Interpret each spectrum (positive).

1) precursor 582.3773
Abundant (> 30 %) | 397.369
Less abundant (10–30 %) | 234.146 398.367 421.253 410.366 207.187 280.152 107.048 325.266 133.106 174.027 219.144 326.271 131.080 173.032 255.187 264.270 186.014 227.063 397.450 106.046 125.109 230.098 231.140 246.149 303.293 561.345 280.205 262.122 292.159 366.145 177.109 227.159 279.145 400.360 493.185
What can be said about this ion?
Ion formula probably C28H57NO9P+. Confidence 0.54. Retention time: 8.6 min.
Peak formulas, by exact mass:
107.048: C7H7O+
186.014: C3H9NO6P+
234.146: C14H20NO2+
246.149: C15H20NO2+
264.270: C18H34N+
280.152: C15H22NO4+
326.271: C19H36NO3+
397.369: C25H49O3+ (C3H8NO6P lost)

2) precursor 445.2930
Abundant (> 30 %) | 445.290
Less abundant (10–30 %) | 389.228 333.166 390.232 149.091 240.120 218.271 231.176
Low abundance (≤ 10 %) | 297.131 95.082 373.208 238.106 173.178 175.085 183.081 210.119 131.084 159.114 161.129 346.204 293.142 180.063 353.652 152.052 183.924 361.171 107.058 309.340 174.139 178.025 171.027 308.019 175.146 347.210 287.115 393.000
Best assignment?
Ion formula probably C25H42NaO5+. Another ion of the same compound would help confirm this. Retention time: 9.0 min.

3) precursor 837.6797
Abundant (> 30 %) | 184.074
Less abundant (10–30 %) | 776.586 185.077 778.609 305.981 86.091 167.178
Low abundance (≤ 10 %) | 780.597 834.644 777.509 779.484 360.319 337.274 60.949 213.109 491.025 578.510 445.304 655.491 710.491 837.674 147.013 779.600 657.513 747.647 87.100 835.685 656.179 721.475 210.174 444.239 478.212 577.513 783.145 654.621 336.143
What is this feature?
A weak lead: SM 44:4;O2, C49H93N2O6P, [M+H]+. This scan alone may not settle the call. Confidence 0.69. Retention time: 9.1 min.
Peak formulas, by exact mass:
167.178: C12H23+
778.609: C46H85NO6P+ (C3H9N lost)
779.600: C45H84N2O6P+ (C4H10 lost)
837.674: C49H94N2O6P+ precursor

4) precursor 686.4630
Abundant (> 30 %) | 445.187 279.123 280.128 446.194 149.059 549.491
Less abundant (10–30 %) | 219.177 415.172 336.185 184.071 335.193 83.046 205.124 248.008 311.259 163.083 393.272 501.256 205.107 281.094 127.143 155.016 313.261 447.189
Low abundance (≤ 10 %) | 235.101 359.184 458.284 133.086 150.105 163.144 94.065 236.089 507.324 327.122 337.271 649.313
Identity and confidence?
Ion formula C40H64NO8+; adduct and structure open. This scan alone may not settle the call. Confidence 0.92. Retention time: 9.3 min.
Peak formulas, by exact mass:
149.059: C9H9O2+
205.107: C9H17O5+
236.089: C12H14NO4+
279.123: C15H19O5+
281.094: C21H13O+
311.259: C19H35O3+
327.122: C19H19O5+
337.271: C21H37O3+
359.184: C21H27O5+
415.172: C23H27O7+
445.187: C24H29O8+

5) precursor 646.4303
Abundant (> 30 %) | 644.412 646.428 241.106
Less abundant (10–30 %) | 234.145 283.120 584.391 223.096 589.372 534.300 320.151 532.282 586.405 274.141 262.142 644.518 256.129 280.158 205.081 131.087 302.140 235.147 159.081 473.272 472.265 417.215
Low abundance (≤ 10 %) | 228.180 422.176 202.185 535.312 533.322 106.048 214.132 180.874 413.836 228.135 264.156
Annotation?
Mass differences fit C2H4O2 to 586.405. Small ions: 106.048 C3H8NO3+. No formula scored well. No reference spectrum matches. Retention time: 9.5 min.

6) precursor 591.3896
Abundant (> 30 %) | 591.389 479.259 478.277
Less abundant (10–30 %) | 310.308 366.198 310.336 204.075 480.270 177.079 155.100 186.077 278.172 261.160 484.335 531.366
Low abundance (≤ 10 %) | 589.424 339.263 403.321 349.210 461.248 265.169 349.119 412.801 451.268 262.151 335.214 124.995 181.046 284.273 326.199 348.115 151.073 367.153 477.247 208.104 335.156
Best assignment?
Ion formula probably C34H55O8+. This scan alone may not settle the call. Retention time: 9.6 min.

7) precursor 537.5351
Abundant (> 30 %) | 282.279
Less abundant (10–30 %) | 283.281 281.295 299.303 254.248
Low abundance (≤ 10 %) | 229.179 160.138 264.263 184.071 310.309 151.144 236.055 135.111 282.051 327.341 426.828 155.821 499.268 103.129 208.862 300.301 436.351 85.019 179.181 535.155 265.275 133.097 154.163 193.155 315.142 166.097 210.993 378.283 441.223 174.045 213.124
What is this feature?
Ion formula probably C34H69N2O2+. Confidence 0.55. Retention time: 10.5 min.
Peak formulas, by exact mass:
135.111: C5H15N2O2+
254.248: C16H32NO+
281.295: C18H37N2+
282.279: C18H36NO+
299.303: C18H39N2O+
310.309: C20H40NO+
Structure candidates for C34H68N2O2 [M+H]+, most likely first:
N-[2-(hexadecanoylamino)ethyl]hexadecanamide, CCCCCCCCCCCCCCCC(=O)NCCNC(=O)CCCCCCCCCCCCCCC: 0.29
something else: 0.71

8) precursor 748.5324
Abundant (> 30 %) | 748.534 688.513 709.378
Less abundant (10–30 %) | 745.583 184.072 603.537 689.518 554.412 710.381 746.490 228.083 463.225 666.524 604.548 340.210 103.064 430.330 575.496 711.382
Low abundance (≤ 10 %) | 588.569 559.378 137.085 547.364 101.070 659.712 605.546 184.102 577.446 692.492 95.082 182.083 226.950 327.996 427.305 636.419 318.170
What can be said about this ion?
Mass differences fit C2H4O2 to 688.513. Small ions: 101.070 C4H9N2O+. No formula scored well. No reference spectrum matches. Retention time: 10.9 min.

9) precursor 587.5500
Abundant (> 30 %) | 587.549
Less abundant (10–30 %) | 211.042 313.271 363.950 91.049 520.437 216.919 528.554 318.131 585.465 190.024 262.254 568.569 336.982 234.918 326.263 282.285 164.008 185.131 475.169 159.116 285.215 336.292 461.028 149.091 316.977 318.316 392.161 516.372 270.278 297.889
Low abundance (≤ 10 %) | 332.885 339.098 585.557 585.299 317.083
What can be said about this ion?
Ion formula C36H72N2NaO2+; adduct and structure open. Another ion of the same compound would help confirm this. Retention time: 11.2 min.

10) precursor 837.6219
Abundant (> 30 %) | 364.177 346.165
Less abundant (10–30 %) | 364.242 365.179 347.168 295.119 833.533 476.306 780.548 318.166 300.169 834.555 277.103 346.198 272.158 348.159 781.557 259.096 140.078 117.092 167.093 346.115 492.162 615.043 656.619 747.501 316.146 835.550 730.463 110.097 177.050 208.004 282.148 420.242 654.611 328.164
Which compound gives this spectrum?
Mass differences fit C4H8 to 781.557. Small ions: 110.097 C7H12N+. No formula scored well. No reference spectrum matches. Retention time: 11.3 min.

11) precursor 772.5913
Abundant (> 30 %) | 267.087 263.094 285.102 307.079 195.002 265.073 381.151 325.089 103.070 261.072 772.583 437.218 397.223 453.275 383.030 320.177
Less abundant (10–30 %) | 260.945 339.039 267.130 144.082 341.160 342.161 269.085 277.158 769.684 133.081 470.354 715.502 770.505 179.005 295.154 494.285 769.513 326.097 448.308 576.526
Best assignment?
Ion formula probably C43H83NO8P+. This scan alone may not settle the call. Retention time: 12.0 min.

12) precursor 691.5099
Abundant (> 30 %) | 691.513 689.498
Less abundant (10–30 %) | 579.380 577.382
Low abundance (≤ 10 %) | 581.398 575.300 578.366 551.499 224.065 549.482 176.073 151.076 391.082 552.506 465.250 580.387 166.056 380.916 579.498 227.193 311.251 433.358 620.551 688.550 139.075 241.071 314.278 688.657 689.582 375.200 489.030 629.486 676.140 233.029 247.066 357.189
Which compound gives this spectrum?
Ion formula probably C39H72NaO8+. Another ion of the same compound would help confirm this. Retention time: 12.3 min.

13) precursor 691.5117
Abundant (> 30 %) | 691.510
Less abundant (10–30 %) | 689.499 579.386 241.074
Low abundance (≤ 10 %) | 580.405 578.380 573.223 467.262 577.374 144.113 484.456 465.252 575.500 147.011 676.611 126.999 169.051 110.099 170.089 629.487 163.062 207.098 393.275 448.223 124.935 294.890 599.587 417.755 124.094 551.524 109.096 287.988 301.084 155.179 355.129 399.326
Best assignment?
Ion formula probably C39H72NaO8+. Another ion of the same compound would help confirm this. Retention time: 12.3 min.

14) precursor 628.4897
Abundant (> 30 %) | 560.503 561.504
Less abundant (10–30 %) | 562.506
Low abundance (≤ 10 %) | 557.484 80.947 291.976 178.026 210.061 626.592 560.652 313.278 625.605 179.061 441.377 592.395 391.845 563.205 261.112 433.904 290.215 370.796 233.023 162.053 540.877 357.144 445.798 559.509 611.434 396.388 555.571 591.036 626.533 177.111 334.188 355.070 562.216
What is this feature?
Ion formula probably C37H67NNaO5+. Another ion of the same compound would help confirm this. Confidence 0.53. Retention time: 12.5 min.
Peak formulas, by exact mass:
261.112: C15H17O4+
557.484: C35H66NaO3+ (C2HNO2 lost)
559.509: C37H67O3+ (NNaO2 lost)

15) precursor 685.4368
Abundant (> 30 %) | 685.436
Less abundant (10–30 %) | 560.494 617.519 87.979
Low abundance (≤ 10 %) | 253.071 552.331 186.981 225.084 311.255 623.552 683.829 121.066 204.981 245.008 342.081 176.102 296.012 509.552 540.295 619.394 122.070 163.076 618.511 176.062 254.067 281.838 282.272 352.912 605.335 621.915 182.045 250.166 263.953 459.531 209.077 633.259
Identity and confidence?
Ion formula C42H63NaO4P+; adduct and structure open. Another ion of the same compound would help confirm this. Retention time: 12.8 min.

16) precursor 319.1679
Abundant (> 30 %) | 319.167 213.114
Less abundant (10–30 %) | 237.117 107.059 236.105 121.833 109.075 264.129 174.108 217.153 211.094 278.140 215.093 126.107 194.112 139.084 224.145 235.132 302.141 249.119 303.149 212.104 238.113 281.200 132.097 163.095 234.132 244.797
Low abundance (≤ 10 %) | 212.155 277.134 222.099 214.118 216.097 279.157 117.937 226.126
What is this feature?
Mass differences fit NH3 to 302.141. Ranked ion formulas (unconfirmed): C14H27N2O4S+ (score 0.49, explains 73%). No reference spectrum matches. Retention time: 13.2 min.

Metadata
Source given for the study: Homo sapiens
MS platform: maXis
Preparation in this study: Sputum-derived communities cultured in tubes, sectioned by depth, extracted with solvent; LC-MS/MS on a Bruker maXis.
Run details: treatment: untreated; material: sputum culture section
Study: 3D WinCF Tubes
Repository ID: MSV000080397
